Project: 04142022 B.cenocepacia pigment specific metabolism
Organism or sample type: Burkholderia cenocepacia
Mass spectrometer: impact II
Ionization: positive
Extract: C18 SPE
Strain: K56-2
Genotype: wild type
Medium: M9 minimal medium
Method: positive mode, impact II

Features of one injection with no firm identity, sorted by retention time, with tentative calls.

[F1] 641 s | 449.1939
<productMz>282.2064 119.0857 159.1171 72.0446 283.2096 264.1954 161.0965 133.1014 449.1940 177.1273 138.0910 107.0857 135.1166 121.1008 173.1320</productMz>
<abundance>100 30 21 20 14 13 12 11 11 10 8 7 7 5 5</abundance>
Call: Fragments with one fitting formula: 159.1171 C12H15+, 135.1166 C10H15+, 133.1014 C10H13+, 119.0857 C9H11+, 107.0857 C8H11+, 72.0446 C3H6NO+.

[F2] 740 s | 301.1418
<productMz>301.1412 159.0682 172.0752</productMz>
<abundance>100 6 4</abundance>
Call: Ion formula probably C16H22NaO4+. Another ion of the same compound would help confirm this.

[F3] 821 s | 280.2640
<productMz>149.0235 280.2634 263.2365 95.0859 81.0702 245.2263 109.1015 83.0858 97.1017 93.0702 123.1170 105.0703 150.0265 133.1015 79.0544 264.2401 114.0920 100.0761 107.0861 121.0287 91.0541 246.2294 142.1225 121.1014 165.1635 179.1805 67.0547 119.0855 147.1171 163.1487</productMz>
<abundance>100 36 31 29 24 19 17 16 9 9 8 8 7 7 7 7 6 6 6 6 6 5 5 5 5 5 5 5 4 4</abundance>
<ion>"" "C18H34NO+ precursor" "C18H31O+ (NH3 lost)" "C7H11+ (C11H23NO lost)" "C6H9+ (C12H25NO lost)" "C18H29+ (H2O + NH3 lost)" "C8H13+ (C10H21NO lost)" "C6H11+ (C12H23NO lost)" "C7H13+ (C11H21NO lost)" "C7H9+ (C11H25NO lost)" "C9H15+ (C9H19NO lost)" "C8H9+ (C10H25NO lost)" "" "C10H13+ (C8H21NO lost)" "C6H7+" "" "C6H12NO+ (C12H22 lost)" "C5H10NO+ (C13H24 lost)" "C8H11+ (C10H23NO lost)" "" "C7H7+ (C11H27NO lost)" "" "C8H16NO+ (C10H18 lost)" "C9H13+ (C9H21NO lost)" "C12H21+ (C6H13NO lost)" "C13H23+ (C5H11NO lost)" "C5H7+" "C9H11+ (C9H23NO lost)" "C11H15+ (C7H19NO lost)" "C12H19+ (C6H15NO lost)"</ion>
Call: The ion is C18H34NO+.

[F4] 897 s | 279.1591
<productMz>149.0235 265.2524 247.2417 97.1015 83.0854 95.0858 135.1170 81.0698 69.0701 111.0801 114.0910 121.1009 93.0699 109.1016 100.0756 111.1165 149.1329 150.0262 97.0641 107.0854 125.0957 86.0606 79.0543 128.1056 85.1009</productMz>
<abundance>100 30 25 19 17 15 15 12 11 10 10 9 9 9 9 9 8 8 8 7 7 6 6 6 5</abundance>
<ion>"C8H5O3+ (C8H18O lost)" "" "" "C7H13+ (C9H10O4 lost)" "C6H11+ (C10H12O4 lost)" "C7H11+ (C9H12O4 lost)" "C10H15+ (C6H8O4 lost)" "C6H9+ (C10H14O4 lost)" "C5H9+" "C7H11O+ (C9H12O3 lost)" "" "C9H13+ (C7H10O4 lost)" "C7H9+ (C9H14O4 lost)" "C8H13+ (C8H10O4 lost)" "" "C8H15+ (C8H8O4 lost)" "C11H17+ (C5H6O4 lost)" "" "C6H9O+ (C10H14O3 lost)" "C8H11+ (C8H12O4 lost)" "C8H13O+ (C8H10O3 lost)" "" "C6H7+" "" "C6H13+ (C10H10O4 lost)"</ion>
Call: Likely formula C16H22O4 ([M+H]+, ion C16H23O4+). Likely class: Benzene and substituted derivatives.
Structure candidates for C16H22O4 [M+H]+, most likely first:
- 30% Dibutyl phthalate, CCCCOC(=O)c1ccccc1C(=O)OCCCC
- 7% Diisobutyl phthalate, CC(C)COC(=O)c1ccccc1C(=O)OCC(C)C
- 63% none of these

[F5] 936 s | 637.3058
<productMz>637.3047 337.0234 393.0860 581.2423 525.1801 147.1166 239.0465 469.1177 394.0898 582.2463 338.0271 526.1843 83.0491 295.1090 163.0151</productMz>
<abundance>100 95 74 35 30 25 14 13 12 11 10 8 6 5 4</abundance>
<ion>"C33H51O8P2+ precursor" "" "C15H23O8P2+" "C29H43O8P2+ (C4H8 lost)" "C25H35O8P2+ (C8H16 lost)" "C11H15+" "" "C21H27O8P2+ (C12H24 lost)" "" "" "" "" "C5H7O+" "" "C5H8O4P+"</ion>
Call: Ion formula probably C33H51O8P2+.

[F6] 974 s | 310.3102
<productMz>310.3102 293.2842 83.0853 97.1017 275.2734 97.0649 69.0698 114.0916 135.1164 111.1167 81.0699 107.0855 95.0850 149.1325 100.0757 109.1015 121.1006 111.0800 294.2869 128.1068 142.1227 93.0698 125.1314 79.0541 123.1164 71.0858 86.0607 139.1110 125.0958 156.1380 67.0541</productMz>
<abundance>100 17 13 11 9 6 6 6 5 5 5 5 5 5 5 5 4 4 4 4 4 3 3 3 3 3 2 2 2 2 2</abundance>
<ion>"C20H40NO+ precursor" "C20H37O+ (NH3 lost)" "C6H11+" "C7H13+" "C20H35+ (H2O + NH3 lost)" "C6H9O+" "C5H9+" "C6H12NO+ (C14H28 lost)" "C10H15+ (C10H25NO lost)" "C8H15+ (C12H25NO lost)" "C6H9+" "C8H11+" "C7H11+" "C11H17+ (C9H23NO lost)" "C5H10NO+" "C8H13+" "C9H13+ (C11H27NO lost)" "C7H11O+ (C13H29N lost)" "" "C7H14NO+ (C13H26 lost)" "C8H16NO+ (C12H24 lost)" "C7H9+" "C9H17+ (C11H23NO lost)" "C6H7+" "C9H15+ (C11H25NO lost)" "C5H11+" "C4H8NO+" "C9H15O+ (C11H25N lost)" "C8H13O+ (C12H27N lost)" "C9H18NO+ (C11H22 lost)" "C5H7+"</ion>
Call: Likely formula C20H39NO ([M+H]+, ion C20H40NO+).

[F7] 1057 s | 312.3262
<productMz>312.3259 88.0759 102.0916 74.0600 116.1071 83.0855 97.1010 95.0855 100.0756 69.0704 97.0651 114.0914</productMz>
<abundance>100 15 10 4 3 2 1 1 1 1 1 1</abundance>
<ion>"C20H42NO+ precursor" "C4H10NO+" "C5H12NO+" "C3H8NO+" "C6H14NO+ (C14H28 lost)" "C6H11+" "C7H13+" "C7H11+" "C5H10NO+" "C5H9+" "C6H9O+" "C6H12NO+ (C14H30 lost)"</ion>
Call: Tentatively Icosanamide, CCCCCCCCCCCCCCCCCCCC(N)=O or a related isomer (C20H41NO, [M+H]+). Likely class: Fatty Acyls.
Structure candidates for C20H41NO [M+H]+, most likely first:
- 35% Icosanamide, CCCCCCCCCCCCCCCCCCCC(N)=O
- 65% none of these

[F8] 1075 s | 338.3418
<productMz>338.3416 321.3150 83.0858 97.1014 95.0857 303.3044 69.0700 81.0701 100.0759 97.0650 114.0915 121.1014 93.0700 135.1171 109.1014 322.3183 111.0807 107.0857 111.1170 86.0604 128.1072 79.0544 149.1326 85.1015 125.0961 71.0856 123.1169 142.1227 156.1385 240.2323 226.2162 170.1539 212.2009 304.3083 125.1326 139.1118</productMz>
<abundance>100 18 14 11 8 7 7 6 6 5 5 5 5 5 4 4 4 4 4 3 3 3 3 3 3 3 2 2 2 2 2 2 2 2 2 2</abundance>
<ion>"C22H44NO+ precursor" "C22H41O+ (NH3 lost)" "C6H11+" "C7H13+" "C7H11+" "C22H39+ (H2O + NH3 lost)" "C5H9+" "C6H9+" "C5H10NO+" "C6H9O+" "C6H12NO+" "C9H13+" "C7H9+" "C10H15+" "C8H13+" "" "C7H11O+" "C8H11+" "C8H15+" "C4H8NO+" "C7H14NO+" "C6H7+" "C11H17+ (C11H27NO lost)" "C6H13+" "C8H13O+" "C5H11+" "C9H15+" "C8H16NO+ (C14H28 lost)" "C9H18NO+ (C13H26 lost)" "C15H30NO+ (C7H14 lost)" "C14H28NO+ (C8H16 lost)" "C10H20NO+ (C12H24 lost)" "C13H26NO+ (C9H18 lost)" "" "C9H17+" "C9H15O+ (C13H29N lost)"</ion>
Call: Likely formula C22H43NO ([M+H]+, ion C22H44NO+). Likely class: Fatty Acyls.

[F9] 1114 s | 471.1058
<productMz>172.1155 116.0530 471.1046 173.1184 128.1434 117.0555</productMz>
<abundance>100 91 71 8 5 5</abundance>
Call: Candidate ion formulas, none certain: C19H23N2O10S+ 0.19.

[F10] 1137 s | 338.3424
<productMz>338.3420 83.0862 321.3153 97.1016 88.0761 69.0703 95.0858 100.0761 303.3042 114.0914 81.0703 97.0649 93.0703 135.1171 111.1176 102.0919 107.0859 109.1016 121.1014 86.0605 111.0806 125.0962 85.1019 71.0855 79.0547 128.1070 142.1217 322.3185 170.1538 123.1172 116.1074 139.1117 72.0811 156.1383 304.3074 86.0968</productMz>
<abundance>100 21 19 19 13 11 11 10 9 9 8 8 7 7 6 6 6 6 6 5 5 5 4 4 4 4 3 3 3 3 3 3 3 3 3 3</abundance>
<ion>"C22H44NO+ precursor" "C6H11+" "C22H41O+ (NH3 lost)" "C7H13+" "C4H10NO+" "C5H9+" "C7H11+" "C5H10NO+" "C22H39+ (H2O + NH3 lost)" "C6H12NO+" "C6H9+" "C6H9O+" "C7H9+" "C10H15+" "C8H15+" "C5H12NO+" "C8H11+" "C8H13+" "C9H13+" "C4H8NO+" "C7H11O+" "C8H13O+" "C6H13+" "C5H11+" "C6H7+" "C7H14NO+" "C8H16NO+ (C14H28 lost)" "" "C10H20NO+ (C12H24 lost)" "C9H15+" "C6H14NO+" "C9H15O+ (C13H29N lost)" "C4H10N+" "C9H18NO+ (C13H26 lost)" "" "C5H12N+"</ion>
Call: Likely formula C22H43NO ([M+H]+, ion C22H44NO+). Likely class: Fatty Acyls.

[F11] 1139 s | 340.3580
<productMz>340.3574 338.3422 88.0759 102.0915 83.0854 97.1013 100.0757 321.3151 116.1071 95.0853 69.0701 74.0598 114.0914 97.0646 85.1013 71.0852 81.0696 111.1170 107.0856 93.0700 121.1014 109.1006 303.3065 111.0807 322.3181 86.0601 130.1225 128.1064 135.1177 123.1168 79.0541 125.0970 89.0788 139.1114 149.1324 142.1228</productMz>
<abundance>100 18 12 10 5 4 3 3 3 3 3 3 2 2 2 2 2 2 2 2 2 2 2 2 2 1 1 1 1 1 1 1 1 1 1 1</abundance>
<ion>"C22H46NO+ precursor" "" "C4H10NO+" "C5H12NO+" "C6H11+" "C7H13+" "C5H10NO+" "" "C6H14NO+" "C7H11+" "C5H9+" "C3H8NO+" "C6H12NO+" "C6H9O+" "C6H13+" "C5H11+" "C6H9+" "C8H15+" "C8H11+" "C7H9+" "C9H13+" "C8H13+" "" "C7H11O+" "" "C4H8NO+" "C7H16NO+" "C7H14NO+" "C10H15+" "C9H15+" "C6H7+" "C8H13O+" "" "C9H15O+" "C11H17+ (C11H29NO lost)" "C8H16NO+ (C14H30 lost)"</ion>
Call: The ion is C22H46NO+. Likely class: Fatty Acyls.

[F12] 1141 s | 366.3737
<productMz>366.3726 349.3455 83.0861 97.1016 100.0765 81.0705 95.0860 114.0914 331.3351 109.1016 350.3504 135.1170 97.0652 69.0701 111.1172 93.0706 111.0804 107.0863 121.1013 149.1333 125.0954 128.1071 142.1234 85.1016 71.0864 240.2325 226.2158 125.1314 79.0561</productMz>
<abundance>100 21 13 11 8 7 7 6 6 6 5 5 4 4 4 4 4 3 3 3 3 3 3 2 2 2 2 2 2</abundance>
<ion>"C24H48NO+ precursor" "C24H45O+ (NH3 lost)" "C6H11+" "C7H13+" "C5H10NO+" "C6H9+" "C7H11+" "C6H12NO+" "C24H43+ (H2O + NH3 lost)" "C8H13+" "" "C10H15+" "C6H9O+" "C5H9+" "C8H15+" "C7H9+" "C7H11O+" "C8H11+" "C9H13+" "C11H17+" "C8H13O+" "C7H14NO+" "C8H16NO+" "C6H13+" "C5H11+" "C15H30NO+ (C9H18 lost)" "C14H28NO+ (C10H20 lost)" "C9H17+" ""</ion>
Call: Likely formula C24H47NO ([M+H]+, ion C24H48NO+). Likely class: Fatty Acyls.

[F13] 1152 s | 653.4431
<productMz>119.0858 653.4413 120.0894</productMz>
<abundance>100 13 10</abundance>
<ion>"C9H11+" "C40H61O7+ precursor" ""</ion>
Call: Ion formula probably C40H61O7+. Another ion of the same compound would help confirm this.

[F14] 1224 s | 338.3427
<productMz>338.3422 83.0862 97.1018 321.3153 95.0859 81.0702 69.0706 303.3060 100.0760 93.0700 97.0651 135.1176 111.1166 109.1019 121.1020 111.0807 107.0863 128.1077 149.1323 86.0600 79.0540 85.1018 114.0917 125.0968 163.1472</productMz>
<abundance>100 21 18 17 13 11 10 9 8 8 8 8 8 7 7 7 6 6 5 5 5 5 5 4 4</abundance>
<ion>"C22H44NO+ precursor" "C6H11+" "C7H13+" "C22H41O+ (NH3 lost)" "C7H11+" "C6H9+" "C5H9+" "C22H39+ (H2O + NH3 lost)" "C5H10NO+" "C7H9+" "C6H9O+" "C10H15+" "C8H15+" "C8H13+" "C9H13+" "C7H11O+" "C8H11+" "C7H14NO+" "C11H17+ (C11H27NO lost)" "C4H8NO+" "C6H7+" "C6H13+" "C6H12NO+" "C8H13O+" "C12H19+ (C10H25NO lost)"</ion>
Call: Likely formula C22H43NO ([M+H]+, ion C22H44NO+). Likely class: Fatty Acyls.

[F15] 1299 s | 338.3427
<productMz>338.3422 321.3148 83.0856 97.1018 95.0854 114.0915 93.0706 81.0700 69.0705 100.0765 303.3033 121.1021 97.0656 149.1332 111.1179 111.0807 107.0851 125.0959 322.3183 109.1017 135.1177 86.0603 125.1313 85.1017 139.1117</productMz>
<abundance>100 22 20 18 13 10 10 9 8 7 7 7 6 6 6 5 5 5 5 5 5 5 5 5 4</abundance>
<ion>"C22H44NO+ precursor" "C22H41O+ (NH3 lost)" "C6H11+" "C7H13+" "C7H11+" "C6H12NO+" "C7H9+" "C6H9+" "C5H9+" "C5H10NO+" "C22H39+ (H2O + NH3 lost)" "C9H13+" "C6H9O+" "C11H17+ (C11H27NO lost)" "C8H15+" "C7H11O+" "C8H11+" "C8H13O+" "" "C8H13+" "C10H15+" "C4H8NO+" "" "C6H13+" "C9H15O+ (C13H29N lost)"</ion>
Call: Likely formula C22H43NO ([M+H]+, ion C22H44NO+). Likely class: Fatty Acyls.

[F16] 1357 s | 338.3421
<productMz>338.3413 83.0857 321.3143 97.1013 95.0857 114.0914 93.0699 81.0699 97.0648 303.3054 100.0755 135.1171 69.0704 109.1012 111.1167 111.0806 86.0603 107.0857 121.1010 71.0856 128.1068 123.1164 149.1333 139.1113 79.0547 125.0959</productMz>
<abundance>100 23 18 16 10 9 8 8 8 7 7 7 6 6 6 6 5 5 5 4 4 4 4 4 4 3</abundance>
<ion>"C22H44NO+ precursor" "C6H11+" "C22H41O+ (NH3 lost)" "C7H13+" "C7H11+" "C6H12NO+" "C7H9+" "C6H9+" "C6H9O+" "C22H39+ (H2O + NH3 lost)" "C5H10NO+" "C10H15+" "C5H9+" "C8H13+" "C8H15+" "C7H11O+" "C4H8NO+" "C8H11+" "C9H13+" "C5H11+" "C7H14NO+" "C9H15+" "C11H17+ (C11H27NO lost)" "C9H15O+ (C13H29N lost)" "C6H7+" "C8H13O+"</ion>
Call: Likely formula C22H43NO ([M+H]+, ion C22H44NO+). Likely class: Fatty Acyls.

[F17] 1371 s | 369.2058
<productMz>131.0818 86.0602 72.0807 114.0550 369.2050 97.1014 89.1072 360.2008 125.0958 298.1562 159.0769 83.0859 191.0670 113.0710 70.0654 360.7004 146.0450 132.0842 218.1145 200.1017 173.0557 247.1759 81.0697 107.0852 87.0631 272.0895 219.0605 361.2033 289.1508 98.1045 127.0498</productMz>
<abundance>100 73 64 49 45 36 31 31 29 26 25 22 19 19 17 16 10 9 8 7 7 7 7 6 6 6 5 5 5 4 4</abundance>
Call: Fragments with one fitting formula: 114.0550 C5H8NO2+, 113.0710 C5H9N2O+, 97.1014 C7H13+, 89.1072 C4H13N2+, 86.0602 C4H8NO+, 83.0859 C6H11+, 81.0697 C6H9+, 72.0807 C4H10N+, 70.0654 C4H8N+.
